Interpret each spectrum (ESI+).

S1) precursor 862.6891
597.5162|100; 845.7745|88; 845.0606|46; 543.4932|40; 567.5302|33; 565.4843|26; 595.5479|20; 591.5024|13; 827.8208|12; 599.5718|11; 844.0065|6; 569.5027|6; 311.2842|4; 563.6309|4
Ion formula probably C55H92NO6+. A better scan would help confirm this. RT = 25.4 min

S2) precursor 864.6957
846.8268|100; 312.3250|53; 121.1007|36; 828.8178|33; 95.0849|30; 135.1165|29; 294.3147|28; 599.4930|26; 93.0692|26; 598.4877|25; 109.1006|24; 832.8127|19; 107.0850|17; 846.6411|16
Ion formula probably C55H92NO6+. What was isolated is the M+2 isotope of that ion. (p = 0.55). RT = 25.4 min

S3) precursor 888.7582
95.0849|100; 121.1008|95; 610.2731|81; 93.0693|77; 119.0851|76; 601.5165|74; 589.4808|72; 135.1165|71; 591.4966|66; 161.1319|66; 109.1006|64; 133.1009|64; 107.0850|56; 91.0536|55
Fragments with one fitting formula: 161.1319 C12H17+, 135.1165 C10H15+, 133.1009 C10H13+, 121.1008 C9H13+, 119.0851 C9H11+, 109.1006 C8H13+, 107.0850 C8H11+, 95.0849 C7H11+, 93.0693 C7H9+, 91.0536 C7H7+. Often a marker: 91.0536 (benzyl or tropylium); isomers are possible. RT = 25.5 min

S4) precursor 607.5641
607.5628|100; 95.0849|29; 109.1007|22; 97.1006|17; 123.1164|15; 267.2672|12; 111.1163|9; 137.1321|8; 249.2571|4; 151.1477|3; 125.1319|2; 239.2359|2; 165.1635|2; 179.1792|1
Composition C39H75O4+; not identified further. Class: Glycerolipids. (p = 1.00). RT = 25.4 min.
Assigned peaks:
  95.0849 C7H11+
  97.1006 C7H13+
  109.1007 C8H13+
  111.1163 C8H15+
  123.1164 C9H15+
  125.1319 C9H17+
  137.1321 C10H17+
  151.1477 C11H19+
  165.1635 C12H21+
  179.1792 C13H23+
  239.2359 C16H31O+
  249.2571 C18H33+
  267.2672 C18H35O+
  607.5628 C39H75O4+ precursor

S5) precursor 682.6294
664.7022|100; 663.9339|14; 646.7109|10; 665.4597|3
Composition C42H84NO5+; not identified further. A better scan would help confirm this. Some main peaks are unassigned, so the spectrum may be mixed. RT = 25.4 min

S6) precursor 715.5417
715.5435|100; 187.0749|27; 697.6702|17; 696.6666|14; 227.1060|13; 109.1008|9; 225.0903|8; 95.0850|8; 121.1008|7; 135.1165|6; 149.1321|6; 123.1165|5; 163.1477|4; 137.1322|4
Ion formula probably C51H71O2+. (p = 0.58). RT = 25.5 min.
Assigned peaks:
  95.0850 C7H11+
  109.1008 C8H13+
  121.1008 C9H13+
  123.1165 C9H15+
  135.1165 C10H15+
  137.1322 C10H17+
  149.1321 C11H17+
  163.1477 C12H19+
  187.0749 C12H11O2+
  225.0903 C15H13O2+
  227.1060 C15H15O2+
  715.5435 C51H71O2+ precursor

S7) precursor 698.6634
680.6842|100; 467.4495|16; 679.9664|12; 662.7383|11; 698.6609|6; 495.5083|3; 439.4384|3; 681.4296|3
Composition C43H88NO5+; not identified further. A better scan would help confirm this. Some main peaks are unassigned, so the spectrum may be mixed. RT = 25.5 min

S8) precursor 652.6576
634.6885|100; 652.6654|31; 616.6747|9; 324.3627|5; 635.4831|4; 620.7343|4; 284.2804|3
Ion formula probably C42H86NO3+. A better scan would help confirm this. Some main peaks are unassigned, so the spectrum may be mixed. RT = 25.5 min

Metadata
Source given for the study: soil microbial community
MS platform: LTQ Orbitrap Velos Pro
Method: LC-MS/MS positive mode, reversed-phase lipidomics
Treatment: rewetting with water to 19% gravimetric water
Material: arid grassland soil
Time: 30 min after wet-up
Dataset: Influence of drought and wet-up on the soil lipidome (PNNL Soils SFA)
